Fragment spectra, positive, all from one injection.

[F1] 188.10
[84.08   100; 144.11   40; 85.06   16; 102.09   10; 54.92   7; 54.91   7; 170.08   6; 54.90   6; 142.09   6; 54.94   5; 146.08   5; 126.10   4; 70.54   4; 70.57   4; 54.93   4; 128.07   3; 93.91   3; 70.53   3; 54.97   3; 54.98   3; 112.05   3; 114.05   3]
C7H14N3O3+; most likely C7H13N3O3 as [M+H]+. No structure assigned. A better scan would help confirm this. Confidence 0.73. RT = 1.0 min

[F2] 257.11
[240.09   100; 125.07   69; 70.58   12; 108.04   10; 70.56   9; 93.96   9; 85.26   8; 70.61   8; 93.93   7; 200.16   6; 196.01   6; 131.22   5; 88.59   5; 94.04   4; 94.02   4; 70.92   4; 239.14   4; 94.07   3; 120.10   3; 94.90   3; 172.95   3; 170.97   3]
Best ion formula, uncertain: C11H17N2O5+. A better scan would help confirm this. Confidence 0.79. RT = 1.5 min

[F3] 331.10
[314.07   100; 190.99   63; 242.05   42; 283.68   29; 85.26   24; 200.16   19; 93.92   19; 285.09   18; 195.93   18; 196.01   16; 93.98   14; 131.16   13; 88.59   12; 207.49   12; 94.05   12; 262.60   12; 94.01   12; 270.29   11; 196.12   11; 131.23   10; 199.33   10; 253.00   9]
Best ion formula, uncertain: C13H19N2O6S+. A better scan would help confirm this. RT = 1.7 min

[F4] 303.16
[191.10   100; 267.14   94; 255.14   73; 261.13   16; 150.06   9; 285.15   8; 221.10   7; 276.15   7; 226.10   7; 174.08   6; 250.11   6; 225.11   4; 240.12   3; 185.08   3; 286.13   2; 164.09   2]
C14H19N6O2+; most likely C14H18N6O2 as [M+H]+. No structure assigned. A better scan would help confirm this. Confidence 0.83. RT = 2.3 min.
Structure candidates for C14H18N6O2 [M+H]+, most likely first: Nc1nc(NC2CC2)c2ncn(C=C3CC3(CO)CO)c2n1, p=0.25; C=CCNc1nc(N)nc2c1ncn2C=C1CC1(CO)CO, p=0.04; not listed, p=0.71

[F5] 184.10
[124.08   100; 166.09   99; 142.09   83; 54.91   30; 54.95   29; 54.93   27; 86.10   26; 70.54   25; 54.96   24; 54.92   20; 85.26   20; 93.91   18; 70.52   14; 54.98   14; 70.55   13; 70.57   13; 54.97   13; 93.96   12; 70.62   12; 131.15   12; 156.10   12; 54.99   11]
The ion is C9H14NO3+. A better scan would help confirm this. RT = 2.6 min

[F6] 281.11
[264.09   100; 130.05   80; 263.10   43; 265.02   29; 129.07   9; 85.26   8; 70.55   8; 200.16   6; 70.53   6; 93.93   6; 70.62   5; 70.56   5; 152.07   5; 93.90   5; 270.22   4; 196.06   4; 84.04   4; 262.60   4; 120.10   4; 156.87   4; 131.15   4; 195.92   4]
C13H17N2O5+; most likely C13H16N2O5 as [M+H]+. No structure assigned. A better scan would help confirm this. Confidence 0.90. RT = 3.6 min

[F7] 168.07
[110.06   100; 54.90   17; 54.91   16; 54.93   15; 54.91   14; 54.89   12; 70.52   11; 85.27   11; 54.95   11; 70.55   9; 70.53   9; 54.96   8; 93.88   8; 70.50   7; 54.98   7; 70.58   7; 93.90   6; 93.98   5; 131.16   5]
The ion is C8H10NO3+. A better scan would help confirm this. RT = 3.9 min

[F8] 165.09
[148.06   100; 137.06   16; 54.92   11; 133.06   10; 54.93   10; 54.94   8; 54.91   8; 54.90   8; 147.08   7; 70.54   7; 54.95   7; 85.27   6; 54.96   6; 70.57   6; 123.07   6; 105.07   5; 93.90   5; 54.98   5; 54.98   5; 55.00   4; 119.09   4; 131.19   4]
C6H9N6+; most likely C6H8N6 as [M+H]+. No structure assigned. A better scan would help confirm this. Confidence 0.90. RT = 4.7 min.
Structure candidates for C6H8N6 [M+H]+, most likely first: 9-methylpurine-2,6-diamine, Cn1cnc2c(N)nc(N)nc21, p=0.18; not listed, p=0.82

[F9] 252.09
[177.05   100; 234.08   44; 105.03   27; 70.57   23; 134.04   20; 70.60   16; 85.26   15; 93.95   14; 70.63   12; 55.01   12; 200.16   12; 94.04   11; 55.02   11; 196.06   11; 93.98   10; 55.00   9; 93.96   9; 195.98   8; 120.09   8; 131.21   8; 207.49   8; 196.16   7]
C12H14NO5+; most likely C12H13NO5 as [M+H]+. No structure assigned. A better scan would help confirm this. Confidence 0.92. RT = 5.2 min.
Structure candidates for C12H13NO5 [M+H]+, most likely first: 2-(phenylcarbonylamino)pentanedioic acid, O=C(O)CCC(NC(=O)c1ccccc1)C(=O)O, p=0.29; not listed, p=0.71

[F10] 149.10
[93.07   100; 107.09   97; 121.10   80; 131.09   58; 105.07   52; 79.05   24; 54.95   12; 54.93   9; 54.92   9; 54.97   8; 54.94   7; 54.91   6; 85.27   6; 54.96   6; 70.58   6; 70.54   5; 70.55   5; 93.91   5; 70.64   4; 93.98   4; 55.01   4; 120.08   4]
The ion is C10H13O+. A better scan would help confirm this. Confidence 0.96. RT = 5.4 min

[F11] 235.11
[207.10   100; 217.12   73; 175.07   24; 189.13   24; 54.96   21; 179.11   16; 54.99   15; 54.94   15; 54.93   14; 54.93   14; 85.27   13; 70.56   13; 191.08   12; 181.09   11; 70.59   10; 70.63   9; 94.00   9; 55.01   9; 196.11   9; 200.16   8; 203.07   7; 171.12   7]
The ion is C12H15N2O3+. A better scan would help confirm this. RT = 5.9 min

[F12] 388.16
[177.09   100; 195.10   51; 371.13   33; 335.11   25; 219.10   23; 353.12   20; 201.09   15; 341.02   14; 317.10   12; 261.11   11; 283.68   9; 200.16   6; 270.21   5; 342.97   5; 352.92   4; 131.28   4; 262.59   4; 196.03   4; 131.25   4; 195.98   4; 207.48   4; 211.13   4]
C17H26NO9+; most likely C17H22O9 as [M+NH4]+. No structure assigned. A better scan would help confirm this. Confidence 0.90. RT = 6.0 min

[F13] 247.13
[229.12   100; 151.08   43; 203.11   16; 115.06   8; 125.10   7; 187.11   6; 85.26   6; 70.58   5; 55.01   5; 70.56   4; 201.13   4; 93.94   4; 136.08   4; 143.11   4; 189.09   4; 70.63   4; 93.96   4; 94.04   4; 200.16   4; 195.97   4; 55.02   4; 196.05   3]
The ion is C15H19O3+. A better scan would help confirm this. Confidence 0.95. RT = 6.0 min.
Structure candidates, most likely first: Gamma-CEHC, Cc1c(O)cc2c(c1C)OC(C)(CCC(=O)O)CC2 as [M+H-H2O]+, p=0.11; Cacalone, Cc1coc2c1C(C)(O)C1=C(CCCC1C)C2=O as [M+H]+, p=0.04; not listed, p=0.85

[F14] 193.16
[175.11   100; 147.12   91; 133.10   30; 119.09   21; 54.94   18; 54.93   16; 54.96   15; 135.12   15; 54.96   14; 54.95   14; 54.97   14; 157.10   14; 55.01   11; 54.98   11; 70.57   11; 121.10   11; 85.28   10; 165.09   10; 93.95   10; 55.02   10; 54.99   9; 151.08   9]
The ion is C13H21O+. Another ion of the same compound would help confirm this. RT = 6.5 min

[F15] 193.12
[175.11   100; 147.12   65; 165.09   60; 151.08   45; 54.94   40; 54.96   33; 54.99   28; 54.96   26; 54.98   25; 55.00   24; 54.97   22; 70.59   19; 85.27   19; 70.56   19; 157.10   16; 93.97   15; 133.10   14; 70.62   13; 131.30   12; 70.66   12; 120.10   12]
Best ion formula, uncertain: C12H17O2+. May be an in-source fragment. RT = 6.6 min

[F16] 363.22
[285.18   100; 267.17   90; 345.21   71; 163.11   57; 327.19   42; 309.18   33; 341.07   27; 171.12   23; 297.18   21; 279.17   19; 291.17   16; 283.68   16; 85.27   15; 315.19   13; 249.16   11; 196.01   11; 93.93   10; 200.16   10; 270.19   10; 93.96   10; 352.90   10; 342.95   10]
C21H31O5+; most likely C21H30O5 as [M+H]+. No structure assigned. A better scan would help confirm this. Confidence 0.85. RT = 6.9 min.
Structure candidates for C21H30O5 [M+H]+, most likely first: CC12CCC(=O)C=C1CCC1C2C(=O)CC2(C)C1CCC2(O)C(O)CO, p=0.14; CC12CCC(=O)C=C1CCC1C2C(O)CC23COC(O)(CO)C2CCC13, p=0.06; CC12CCC(=O)C=C1CCC1C2C(O)CC2(C)C1CCC21OC1(O)CO, p=0.05; CC12CCC(=O)C=C1CCC1C2C(=O)CC2(C)C(C(O)CO)CCC12O, p=0.04; not listed, p=0.71

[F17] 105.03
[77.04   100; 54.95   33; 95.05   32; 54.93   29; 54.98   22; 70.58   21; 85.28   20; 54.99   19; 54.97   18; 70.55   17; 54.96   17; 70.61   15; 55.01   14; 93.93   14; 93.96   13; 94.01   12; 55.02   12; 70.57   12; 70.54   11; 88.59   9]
The ion is C7H5O+. May be an in-source fragment. RT = 7.2 min

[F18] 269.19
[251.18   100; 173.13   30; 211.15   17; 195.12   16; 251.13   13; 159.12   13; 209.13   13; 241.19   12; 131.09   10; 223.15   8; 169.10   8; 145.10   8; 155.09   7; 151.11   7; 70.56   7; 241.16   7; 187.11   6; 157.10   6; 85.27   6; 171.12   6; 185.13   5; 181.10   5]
Best ion formula, uncertain: C19H25O+. A better scan would help confirm this. Confidence 0.78. RT = 7.3 min.
Structure candidates for C19H26O2 [M+H-H2O]+, most likely first: 6-Dehydrotestosterone, CC12CCC(=O)C=C1C=CC1C2CCC2(C)C(O)CCC12, p=0.27; not listed, p=0.73

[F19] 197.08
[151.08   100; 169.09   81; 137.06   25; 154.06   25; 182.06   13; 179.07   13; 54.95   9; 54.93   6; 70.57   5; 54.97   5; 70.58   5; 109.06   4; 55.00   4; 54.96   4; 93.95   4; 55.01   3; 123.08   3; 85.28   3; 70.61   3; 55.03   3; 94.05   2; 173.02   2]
The ion is C10H13O4+. A better scan would help confirm this. Confidence 0.98. RT = 7.7 min.
Structure candidates for C10H12O4 [M+H]+, most likely first: Cantharidin, CC12C(=O)OC(=O)C1(C)C1CCC2O1, p=0.29; not listed, p=0.71

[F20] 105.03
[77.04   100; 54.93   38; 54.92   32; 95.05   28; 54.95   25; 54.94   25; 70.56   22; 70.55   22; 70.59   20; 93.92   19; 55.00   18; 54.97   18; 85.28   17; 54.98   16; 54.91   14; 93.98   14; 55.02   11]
The ion is C7H5O+. May be an in-source fragment. RT = 8.0 min

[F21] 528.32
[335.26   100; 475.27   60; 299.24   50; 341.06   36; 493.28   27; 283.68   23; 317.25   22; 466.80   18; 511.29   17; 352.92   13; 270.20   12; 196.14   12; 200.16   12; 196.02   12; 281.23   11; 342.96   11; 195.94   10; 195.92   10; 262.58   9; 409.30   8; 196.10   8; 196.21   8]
Best ion formula, uncertain: C27H46NO9+. A better scan would help confirm this. Confidence 0.86. RT = 8.2 min

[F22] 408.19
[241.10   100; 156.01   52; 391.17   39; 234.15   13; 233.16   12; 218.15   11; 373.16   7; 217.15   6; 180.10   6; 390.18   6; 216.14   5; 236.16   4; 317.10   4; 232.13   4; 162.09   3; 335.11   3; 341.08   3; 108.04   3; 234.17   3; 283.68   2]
C20H30N3O4S+; most likely C20H29N3O4S as [M+H]+. No structure assigned. A better scan would help confirm this. Confidence 0.86. RT = 8.3 min

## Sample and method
Sample origin: Homo sapiens
Instrument: LTQ Orbitrap
Material: urine
Time: 0 min
Treatment: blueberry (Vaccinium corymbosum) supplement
Method: positive ionization, DDA, LTQ Orbitrap
Project: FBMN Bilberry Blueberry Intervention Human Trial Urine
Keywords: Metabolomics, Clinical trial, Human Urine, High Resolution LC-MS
